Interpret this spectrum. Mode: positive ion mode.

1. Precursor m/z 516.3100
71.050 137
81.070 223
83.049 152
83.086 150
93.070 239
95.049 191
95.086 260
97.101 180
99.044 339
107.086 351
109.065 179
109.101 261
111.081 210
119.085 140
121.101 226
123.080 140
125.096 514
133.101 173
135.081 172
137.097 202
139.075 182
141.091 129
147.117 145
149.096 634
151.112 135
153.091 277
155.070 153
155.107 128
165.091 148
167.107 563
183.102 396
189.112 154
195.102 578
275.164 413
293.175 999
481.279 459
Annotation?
Formula candidates: C33H42NO4+ 0.55. Under C33H42NO4+: main product ions: 293.175 C17H25O4+, 275.164 C17H23O3+, 195.102 C11H15O3+, 189.112 C9H17O4+, 183.102 C10H15O3+, 167.107 C10H15O2+, 165.091 C10H13O2+, 155.107 C9H15O2+, 155.070 C8H11O3+, 153.091 C9H13O2+, 151.112 C10H15O+, 149.096 C10H13O+, 147.117 C11H15+, 141.091 C8H13O2+, 139.075 C8H11O2+, 137.097 C9H13O+, 135.081 C9H11O+, 119.085 C9H11+, 111.081 C7H11O+, 109.101 C8H13+, 109.065 C7H9O+, 107.086 C8H11+, 99.044 C5H7O2+, 97.101 C7H13+, 95.086 C7H11+, 95.049 C6H7O+, 93.070 C7H9+, 83.086 C6H11+, 83.049 C5H7O+, 81.070 C6H9+, 71.050 C4H7O+. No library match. RT 4.5 min.

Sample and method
Species: Homo sapiens
MS platform: Q Exactive
Clinical group: healthy
Material: vagina
Extract: ethanol-water (9:1)
Method: C18 positive ESI, Q Exactive
Title: Amerindians UrbanizationGradient
Repository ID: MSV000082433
